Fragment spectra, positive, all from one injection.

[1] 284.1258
284.1262 1.000;
150.0792 0.259 (C8H10N2O+•);
136.0640 0.163 (C7H8N2O+•);
248.1057 0.132;
202.0987 0.131 (C11H12N3O+ (loss of CH6O4));
265.1316 0.124;
220.1085 0.122 (C11H14N3O2+ (loss of CH2O2 + H2O));
222.0898 0.101;
182.0842 0.100;
266.1148 0.098 (C12H16N3O4+ (loss of H2O));
176.0825 0.090 (C9H10N3O+);
282.1221 0.090;
110.0719 0.089 (C5H8N3+);
203.1036 0.085 (C8H15N2O4+ (loss of C4H3NO));
190.0970 0.079 (C10H12N3O+ (loss of C2H6O4));
137.0652 0.072;
238.1221 0.068;
129.1012 0.068;
84.0811 0.066 (C5H10N+);
86.0975 0.058 (C5H12N+);
112.0508 0.057 (C4H6N3O+);
95.0616 0.057 (C5H7N2+)
ID: Best ion formula, uncertain: C12H18N3O5+. This ion alone may not settle the call. Estimated probability 0.80. Eluted at 0.7 min.

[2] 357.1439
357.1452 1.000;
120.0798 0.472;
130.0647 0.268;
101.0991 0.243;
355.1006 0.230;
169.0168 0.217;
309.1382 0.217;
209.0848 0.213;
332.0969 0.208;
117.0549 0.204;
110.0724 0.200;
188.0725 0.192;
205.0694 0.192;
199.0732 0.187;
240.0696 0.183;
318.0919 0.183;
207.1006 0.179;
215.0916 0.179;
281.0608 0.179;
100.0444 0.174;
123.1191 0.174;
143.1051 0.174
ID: Best ion formula, uncertain: C17H22N2NaO5+. This ion alone may not settle the call. Eluted at 3.1 min.

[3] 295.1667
136.0762 1.000 (C8H10NO+);
86.0969 0.671 (C5H12N+);
84.0814 0.400 (C5H10N+);
129.1033 0.283 (C6H13N2O+);
120.0815 0.247 (C8H10N+);
201.1246 0.165 (C9H17N2O3+ (loss of C6H6O));
110.0723 0.130;
169.1331 0.097 (C9H17N2O+);
147.1130 0.095 (C6H15N2O2+);
175.1172 0.085;
119.0492 0.083 (C8H7O+);
130.0896 0.072;
272.1749 0.068;
91.0560 0.065;
244.1646 0.062;
143.1187 0.059 (C7H15N2O+);
137.0776 0.057;
84.0446 0.053 (C4H6NO+);
116.0709 0.053 (C5H10NO2+);
118.0649 0.051 (C8H8N+);
156.0777 0.051;
249.1613 0.048 (C14H21N2O2+ (loss of CH2O2))
ID: Likely H-Tyr-Leu-OH, CC(C)CC(NC(=O)C(N)Cc1ccc(O)cc1)C(=O)O or a close isomer (C15H22N2O4, [M+H]+). Likely class: Carboxylic acids and derivatives. Estimated probability 0.73. Eluted at 2.4 min.
Candidates for C15H22N2O4 [M+H]+, with the chance of each: H-Tyr-Leu-OH, CC(C)CC(NC(=O)C(N)Cc1ccc(O)cc1)C(=O)O 4% | H-Tyr-Ile-OH, CCC(C)C(NC(=O)C(N)Cc1ccc(O)cc1)C(=O)O 3% | H-Leu-Tyr-OH, CC(C)CC(N)C(=O)NC(Cc1ccc(O)cc1)C(=O)O 3% | not listed 90%

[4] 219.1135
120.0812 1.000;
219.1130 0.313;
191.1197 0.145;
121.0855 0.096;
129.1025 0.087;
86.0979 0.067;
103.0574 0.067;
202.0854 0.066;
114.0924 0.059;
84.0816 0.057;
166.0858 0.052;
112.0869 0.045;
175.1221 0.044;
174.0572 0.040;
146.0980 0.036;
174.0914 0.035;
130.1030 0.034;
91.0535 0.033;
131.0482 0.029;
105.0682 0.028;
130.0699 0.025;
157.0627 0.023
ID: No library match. Tentative formulas, best first: C12H15N2O2+, score 0.92. If right, neutral C12H14N2O2, [M+H]+. If C12H15N2O2+: fragment formulas: 202.0854 C12H12NO2+, 166.0858 C9H12NO2+, 120.0812 C8H10N+, 114.0924 C6H12NO+, 84.0816 C5H10N+. Eluted at 2.5 min.

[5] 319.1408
86.0967 1.000 (C5H12N+);
84.0808 0.818 (C5H10N+);
188.0727 0.675;
110.0711 0.674 (C5H8N3+);
120.0815 0.639 (C8H10N+);
130.0650 0.577 (C9H8N+);
129.1029 0.570 (C6H13N2O+);
285.0893 0.398;
302.1153 0.362 (C15H16N3O4+ (loss of NH3));
146.0612 0.333 (C9H8NO+);
84.0446 0.263 (C4H6NO+);
118.0656 0.216 (C8H8N+);
156.0781 0.209;
159.0927 0.207 (C10H11N2+);
205.0969 0.194 (C11H13N2O2+);
136.0765 0.187 (C8H10NO+);
260.1050 0.166;
319.1415 0.157 (precursor);
102.0557 0.150 (C4H8NO2+);
243.0797 0.142;
130.0863 0.138 (C6H12NO2+);
167.0885 0.131
ID: [M+H]+ of C15H18N4O4; a weak lead is Asn-Trp, NC(=O)CC(N)C(=O)NC(Cc1c[nH]c2ccccc12)C(=O)O or something close to it. Estimated probability 0.51. Eluted at 2.2 min.
Candidates for C15H18N4O4 [M+H]+, with the chance of each: Asn-Trp, NC(=O)CC(N)C(=O)NC(Cc1c[nH]c2ccccc12)C(=O)O 29% | NCC(=O)NCC(=O)NC(Cc1c[nH]c2ccccc12)C(=O)O 3% | not listed 68%

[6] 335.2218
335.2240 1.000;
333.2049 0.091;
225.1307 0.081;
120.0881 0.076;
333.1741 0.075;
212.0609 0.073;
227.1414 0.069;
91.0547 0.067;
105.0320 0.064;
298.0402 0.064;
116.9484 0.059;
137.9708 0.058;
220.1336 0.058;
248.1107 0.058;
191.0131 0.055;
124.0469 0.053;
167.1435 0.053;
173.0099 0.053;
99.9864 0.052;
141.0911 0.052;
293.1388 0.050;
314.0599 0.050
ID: Best ion formula, uncertain: C20H31O4+. Eluted at 3.9 min.

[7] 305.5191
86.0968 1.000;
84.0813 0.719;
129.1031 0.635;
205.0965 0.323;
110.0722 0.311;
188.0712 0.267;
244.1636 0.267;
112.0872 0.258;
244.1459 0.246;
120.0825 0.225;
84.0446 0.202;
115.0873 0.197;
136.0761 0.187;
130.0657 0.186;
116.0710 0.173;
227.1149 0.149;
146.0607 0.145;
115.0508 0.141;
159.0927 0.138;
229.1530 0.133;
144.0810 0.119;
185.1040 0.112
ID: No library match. No confident formula. Small ions: 86.0968 C5H12N+, 84.0813 C5H10N+, 84.0446 C4H6NO+. Possible markers: 86.0968 (leucine or isoleucine immonium), 84.0813 (lysine or pipecolate immonium), 84.0446 (glutamate or glutamine fragment). Eluted at 2.2 min.

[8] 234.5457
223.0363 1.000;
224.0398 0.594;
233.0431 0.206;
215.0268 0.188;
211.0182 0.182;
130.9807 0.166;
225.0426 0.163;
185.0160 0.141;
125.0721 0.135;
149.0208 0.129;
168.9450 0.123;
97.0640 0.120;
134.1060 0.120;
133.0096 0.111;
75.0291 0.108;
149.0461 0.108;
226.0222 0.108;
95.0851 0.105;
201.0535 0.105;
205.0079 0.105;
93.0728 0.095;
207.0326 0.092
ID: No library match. No confident formula. Eluted at 5.5 min.

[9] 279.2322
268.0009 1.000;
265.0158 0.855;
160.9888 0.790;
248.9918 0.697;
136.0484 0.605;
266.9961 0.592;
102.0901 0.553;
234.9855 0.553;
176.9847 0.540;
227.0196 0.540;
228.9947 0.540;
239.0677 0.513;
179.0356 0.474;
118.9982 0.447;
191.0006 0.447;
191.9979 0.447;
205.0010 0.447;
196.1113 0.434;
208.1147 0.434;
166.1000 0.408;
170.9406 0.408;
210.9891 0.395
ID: Best ion formula, uncertain: C18H31O2+. Some main peaks are unassigned, so the spectrum may be mixed. Eluted at 5.0 min.

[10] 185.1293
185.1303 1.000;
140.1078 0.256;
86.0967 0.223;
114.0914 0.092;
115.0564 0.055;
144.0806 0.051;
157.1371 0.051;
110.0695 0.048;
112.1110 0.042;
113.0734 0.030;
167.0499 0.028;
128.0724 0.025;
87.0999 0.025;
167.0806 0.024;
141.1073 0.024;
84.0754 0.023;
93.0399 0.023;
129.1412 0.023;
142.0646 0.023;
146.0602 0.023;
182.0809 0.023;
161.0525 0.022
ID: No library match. No confident formula. Losses from the precursor: CH3NO to 140.1078. Small ions: 140.1078 C8H14NO+, 86.0967 C5H12N+. Possible markers: 86.0967 (leucine or isoleucine immonium). Eluted at 2.5 min.

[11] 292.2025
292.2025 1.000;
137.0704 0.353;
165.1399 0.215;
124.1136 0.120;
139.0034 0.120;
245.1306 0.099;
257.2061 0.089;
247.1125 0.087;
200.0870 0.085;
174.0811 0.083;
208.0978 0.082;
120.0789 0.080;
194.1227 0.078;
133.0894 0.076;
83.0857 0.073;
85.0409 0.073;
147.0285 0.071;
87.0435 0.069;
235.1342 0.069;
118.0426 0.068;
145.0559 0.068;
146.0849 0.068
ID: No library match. No confident formula. Small ions: 165.1399 C10H17N2+, 87.0435 C4H7O2+, 83.0857 C6H11+. Eluted at 3.1 min.

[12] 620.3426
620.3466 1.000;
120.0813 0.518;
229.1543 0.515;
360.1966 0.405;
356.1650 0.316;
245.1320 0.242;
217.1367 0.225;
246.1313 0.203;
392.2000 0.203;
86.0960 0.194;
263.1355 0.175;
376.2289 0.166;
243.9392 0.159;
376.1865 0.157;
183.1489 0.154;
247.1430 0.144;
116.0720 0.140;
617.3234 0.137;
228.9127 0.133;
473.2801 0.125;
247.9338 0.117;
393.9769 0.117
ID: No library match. No confident formula. Small ions: 120.0813 C8H10N+, 86.0960 C5H12N+. Possible markers: 120.0813 (phenylalanine immonium), 86.0960 (leucine or isoleucine immonium). Eluted at 3.0 min.

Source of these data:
MS platform: maXis
Method: maXis
Run type: blank
Data set: UCSF E lenta cultures of 30 isolates
Tags: culture
